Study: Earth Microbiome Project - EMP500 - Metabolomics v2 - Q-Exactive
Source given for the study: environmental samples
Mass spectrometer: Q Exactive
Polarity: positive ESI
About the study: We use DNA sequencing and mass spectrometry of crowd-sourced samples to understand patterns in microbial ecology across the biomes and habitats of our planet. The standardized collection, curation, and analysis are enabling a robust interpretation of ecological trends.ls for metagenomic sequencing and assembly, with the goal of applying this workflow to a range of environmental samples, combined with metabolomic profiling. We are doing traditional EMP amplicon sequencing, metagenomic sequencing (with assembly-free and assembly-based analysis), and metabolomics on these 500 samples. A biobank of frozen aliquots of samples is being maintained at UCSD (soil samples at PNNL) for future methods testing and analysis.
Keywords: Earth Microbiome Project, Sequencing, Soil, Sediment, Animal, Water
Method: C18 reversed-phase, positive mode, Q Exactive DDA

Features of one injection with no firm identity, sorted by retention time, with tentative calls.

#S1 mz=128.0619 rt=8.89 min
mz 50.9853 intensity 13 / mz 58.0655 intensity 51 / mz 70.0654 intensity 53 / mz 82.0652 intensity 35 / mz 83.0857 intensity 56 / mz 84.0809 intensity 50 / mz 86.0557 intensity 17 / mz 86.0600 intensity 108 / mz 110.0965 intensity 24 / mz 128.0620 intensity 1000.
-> Not annotated.

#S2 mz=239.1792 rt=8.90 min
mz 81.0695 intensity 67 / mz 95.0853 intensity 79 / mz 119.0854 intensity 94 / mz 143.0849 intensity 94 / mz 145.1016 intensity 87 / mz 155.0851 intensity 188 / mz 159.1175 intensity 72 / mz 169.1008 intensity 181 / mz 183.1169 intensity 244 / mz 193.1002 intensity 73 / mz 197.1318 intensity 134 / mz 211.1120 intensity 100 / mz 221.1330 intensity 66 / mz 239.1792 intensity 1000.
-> Tentative composition C18H23+.
Fragment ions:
81.0695: C6H9+
95.0853: C7H11+
119.0854: C9H11+
143.0849: C11H11+ (C7H12 lost)
155.0851: C12H11+ (C6H12 lost)
169.1008: C13H13+ (C5H10 lost)
183.1169: C14H15+ (C4H8 lost)
197.1318: C15H17+ (C3H6 lost)
239.1792: C18H23+ (precursor)

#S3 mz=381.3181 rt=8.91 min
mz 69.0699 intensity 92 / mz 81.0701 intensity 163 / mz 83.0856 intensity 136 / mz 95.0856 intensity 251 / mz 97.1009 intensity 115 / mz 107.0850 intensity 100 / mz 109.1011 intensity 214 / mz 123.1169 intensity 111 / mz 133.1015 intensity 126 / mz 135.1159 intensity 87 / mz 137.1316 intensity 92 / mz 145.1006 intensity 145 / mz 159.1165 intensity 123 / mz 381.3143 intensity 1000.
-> Low-mass fragments fit 123.1169 C9H15+, 109.1011 C8H13+, 97.1009 C7H13+, 95.0856 C7H11+, 83.0856 C6H11+, 81.0701 C6H9+, 69.0699 C5H9+.

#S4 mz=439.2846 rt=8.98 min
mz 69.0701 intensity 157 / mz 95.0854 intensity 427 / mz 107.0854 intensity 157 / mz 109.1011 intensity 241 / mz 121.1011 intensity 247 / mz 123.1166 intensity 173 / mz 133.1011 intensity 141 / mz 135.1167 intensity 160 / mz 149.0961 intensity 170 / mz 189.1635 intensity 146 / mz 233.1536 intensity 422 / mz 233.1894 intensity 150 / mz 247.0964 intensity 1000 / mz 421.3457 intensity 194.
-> Tentative composition C28H39O4+.
Fragment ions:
69.0701: C5H9+
95.0854: C7H11+
107.0854: C8H11+
109.1011: C8H13+
123.1166: C9H15+
149.0961: C10H13O+
189.1635: C14H21+
233.1536: C15H21O2+
233.1894: C16H25O+
247.0964: C14H15O4+

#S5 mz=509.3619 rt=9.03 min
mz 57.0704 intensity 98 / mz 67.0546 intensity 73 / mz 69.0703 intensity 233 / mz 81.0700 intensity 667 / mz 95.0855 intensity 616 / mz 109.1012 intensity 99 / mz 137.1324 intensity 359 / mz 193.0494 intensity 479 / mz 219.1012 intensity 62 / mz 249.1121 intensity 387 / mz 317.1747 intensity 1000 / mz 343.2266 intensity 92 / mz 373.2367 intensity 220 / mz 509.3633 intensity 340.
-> Tentative composition C33H49O4+.
Fragment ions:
57.0704: C4H9+
67.0546: C5H7+
69.0703: C5H9+
81.0700: C6H9+
95.0855: C7H11+
109.1012: C8H13+
137.1324: C10H17+
193.0494: C10H9O4+
219.1012: C13H15O3+
249.1121: C14H17O4+
317.1747: C19H25O4+
343.2266: C22H31O3+
373.2367: C23H33O4+
509.3633: C33H49O4+ (precursor)

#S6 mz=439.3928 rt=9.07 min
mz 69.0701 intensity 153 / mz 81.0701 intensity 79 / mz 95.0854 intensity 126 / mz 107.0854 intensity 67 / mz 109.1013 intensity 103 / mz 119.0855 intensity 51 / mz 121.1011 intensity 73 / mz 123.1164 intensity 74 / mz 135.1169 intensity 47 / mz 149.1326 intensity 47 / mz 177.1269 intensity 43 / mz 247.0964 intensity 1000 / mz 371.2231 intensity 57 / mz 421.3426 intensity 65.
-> Tentative composition C31H51O+. This scan alone may not settle the call. Some main peaks are unassigned, so the spectrum may be mixed.

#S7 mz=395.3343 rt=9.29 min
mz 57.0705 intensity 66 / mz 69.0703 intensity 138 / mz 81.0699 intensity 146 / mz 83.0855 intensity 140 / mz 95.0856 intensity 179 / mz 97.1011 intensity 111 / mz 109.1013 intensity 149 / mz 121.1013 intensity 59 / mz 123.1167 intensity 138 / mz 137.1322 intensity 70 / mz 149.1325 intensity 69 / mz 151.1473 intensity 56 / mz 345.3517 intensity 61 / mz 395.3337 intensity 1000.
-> Low-mass fragments fit 149.1325 C11H17+, 137.1322 C10H17+, 123.1167 C9H15+, 109.1013 C8H13+, 97.1011 C7H13+, 95.0856 C7H11+, 83.0855 C6H11+, 81.0699 C6H9+, 69.0703 C5H9+. Candidate ion formulas, none certain: C25H47OS+ (81% of fragment height).

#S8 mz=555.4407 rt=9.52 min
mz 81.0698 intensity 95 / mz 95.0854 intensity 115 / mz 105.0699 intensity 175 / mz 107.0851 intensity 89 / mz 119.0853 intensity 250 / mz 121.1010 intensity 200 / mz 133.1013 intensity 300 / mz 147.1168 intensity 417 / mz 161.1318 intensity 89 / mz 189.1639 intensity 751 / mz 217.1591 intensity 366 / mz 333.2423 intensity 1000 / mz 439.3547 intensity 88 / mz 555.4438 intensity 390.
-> Tentative composition C36H59O4+.
Fragment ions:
81.0698: C6H9+
95.0854: C7H11+
105.0699: C8H9+
107.0851: C8H11+
119.0853: C9H11+
161.1318: C12H17+
189.1639: C14H21+
217.1591: C15H21O+
333.2423: C21H33O3+
555.4438: C36H59O4+ (precursor)

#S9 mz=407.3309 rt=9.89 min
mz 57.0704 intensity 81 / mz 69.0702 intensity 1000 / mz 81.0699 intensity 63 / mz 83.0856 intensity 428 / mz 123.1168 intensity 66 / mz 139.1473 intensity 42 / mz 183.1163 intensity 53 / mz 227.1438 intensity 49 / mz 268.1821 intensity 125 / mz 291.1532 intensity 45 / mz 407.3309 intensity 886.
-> Tentative composition C29H43O+.
Candidates, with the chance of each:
40% CC(=CC(C)C1CCC2=C3C=CC4=CC(=O)CCC4(C)C3CCC21C)C(C)C(C)C as [M+H]+
5% stigmasta-4,6,8(14),22-tetraen-3-one, CCC(C=CC(C)C1CCC2=C3C=CC4=CC(=O)CCC4(C)C3CCC21C)C(C)C as [M+H]+
4% COC1C=C2C(=CCC3(C)C2CCC3C(C)C=CC(C)C(C)C)C2(C)CCC(O)CC12O as [M+H-2H2O]+
51% not listed
Fragment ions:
57.0704: C4H9+
69.0702: C5H9+
81.0699: C6H9+
83.0856: C6H11+
123.1168: C9H15+
139.1473: C10H19+
183.1163: C14H15+
227.1438: C16H19O+
268.1821: C19H24O+•
407.3309: C29H43O+ (precursor)

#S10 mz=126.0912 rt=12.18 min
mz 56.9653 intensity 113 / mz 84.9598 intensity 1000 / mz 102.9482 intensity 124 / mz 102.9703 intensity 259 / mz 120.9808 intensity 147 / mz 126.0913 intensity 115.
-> Tentative composition C7H12NO+. Possibly formed in the source. Some main peaks are unassigned, so the spectrum may be mixed.
